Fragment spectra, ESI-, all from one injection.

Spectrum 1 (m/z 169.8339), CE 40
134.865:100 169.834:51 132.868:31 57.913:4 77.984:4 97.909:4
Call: Likely inorganic or metal-containing ion. This scan alone may not settle the call. RT 0.1 min.

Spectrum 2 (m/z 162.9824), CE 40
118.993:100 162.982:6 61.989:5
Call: Likely PFPrA, O=C(O)C(F)(F)C(F)(F)F (C3HF5O2, [M-H]-). RT 0.2 min.
Annotated peaks: 118.993 C2F5- | 162.982 C3F5O2- (precursor)
Structure candidates for C3HF5O2 [M-H]-, most likely first: PFPrA, O=C(O)C(F)(F)C(F)(F)F (76%) | none of these (24%)

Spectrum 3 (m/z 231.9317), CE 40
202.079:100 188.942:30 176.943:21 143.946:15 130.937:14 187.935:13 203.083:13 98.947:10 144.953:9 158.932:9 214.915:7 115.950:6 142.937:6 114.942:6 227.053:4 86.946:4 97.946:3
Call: Likely inorganic or metal-containing ion. RT 0.1 min.

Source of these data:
MS platform: Thermo Orbitrap Exploris 240
Preparation in this study: Frozen ground tissue extracted with biphasic MTBE/water/acetonitrile; aqueous phase analysed by HILIC ( BEH) on Orbitrap Exploris 240, negative mode; MS/MS on pooled samples.
Run details: run type: pooled QC; material: Plant; chromatography: HILIC; Acquity BEH (50 mm length × 2.1 mm i.d. 1.7 µm particle size); treatment factor: No Treatment; tissue factor: Pooled Sample
Title: Untargeted analysis of Gastrolobium bilobum
Accession: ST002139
